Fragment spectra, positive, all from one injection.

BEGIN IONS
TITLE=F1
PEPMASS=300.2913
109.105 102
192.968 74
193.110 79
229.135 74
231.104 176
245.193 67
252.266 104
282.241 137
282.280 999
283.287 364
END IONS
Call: Ion C18H38NO2+, likely [M+H]+ of C18H37NO2; structure open. (p = 0.73). Observed at 7.7 min.
Peaks: m/z 282.280 C18H36NO+ (loss of H2O)

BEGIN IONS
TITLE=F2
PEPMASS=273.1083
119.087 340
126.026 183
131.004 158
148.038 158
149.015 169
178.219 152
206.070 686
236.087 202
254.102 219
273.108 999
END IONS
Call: Low-mass fragments fit 119.087 C9H11+. Observed at 7.3 min.

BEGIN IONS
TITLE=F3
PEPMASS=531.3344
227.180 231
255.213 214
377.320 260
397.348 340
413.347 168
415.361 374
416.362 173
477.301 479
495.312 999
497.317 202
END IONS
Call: Best ion formula, uncertain: C31H47O7+. (p = 0.55). Observed at 7.4 min.
Peaks: m/z 227.180 C17H23+; m/z 377.320 C28H41+; m/z 397.348 C28H45O+; m/z 477.301 C31H41O4+ (loss of 3 H2O); m/z 495.312 C31H43O5+ (loss of 2 H2O)

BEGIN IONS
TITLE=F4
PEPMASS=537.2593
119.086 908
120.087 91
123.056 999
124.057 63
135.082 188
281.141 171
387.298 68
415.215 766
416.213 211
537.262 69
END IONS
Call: Low-mass fragments fit 123.056 C6H7N2O+, 119.086 C9H11+. Observed at 7.3 min.

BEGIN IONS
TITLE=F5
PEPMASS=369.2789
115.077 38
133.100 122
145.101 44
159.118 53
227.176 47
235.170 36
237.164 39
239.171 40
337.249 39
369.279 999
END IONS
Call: Best ion formula, uncertain: C25H37O2+. Observed at 7.5 min.

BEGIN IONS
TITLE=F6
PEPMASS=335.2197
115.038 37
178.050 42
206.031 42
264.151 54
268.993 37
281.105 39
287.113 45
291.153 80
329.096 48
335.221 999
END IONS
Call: Best ion formula, uncertain: C18H32NaO4+. This scan alone may not settle the call. Observed at 7.5 min.

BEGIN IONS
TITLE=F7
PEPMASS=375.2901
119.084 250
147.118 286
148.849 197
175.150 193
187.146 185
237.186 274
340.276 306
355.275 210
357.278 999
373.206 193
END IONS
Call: Composition C24H39O3+; not identified further. Much of the strong signal is not assigned to this ion. Observed at 7.6 min.

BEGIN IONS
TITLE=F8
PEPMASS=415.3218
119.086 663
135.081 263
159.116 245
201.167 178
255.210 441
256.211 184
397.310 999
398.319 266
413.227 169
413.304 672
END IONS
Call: Tentative formulas, best first: C27H43O3+, score 0.96. Under C27H43O3+: fragment formulas: 397.310 C27H41O2+, 159.116 C12H15+, 135.081 C9H11O+, 119.086 C9H11+. Losses from the precursor: H2O to 397.310. Observed at 7.8 min.

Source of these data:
Source: Mus musculus
Acquired on: maXis
Preparation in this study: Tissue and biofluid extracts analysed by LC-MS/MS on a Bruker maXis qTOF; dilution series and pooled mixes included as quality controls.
Sample: material: liver; treatment: saline, Streptococcus
Data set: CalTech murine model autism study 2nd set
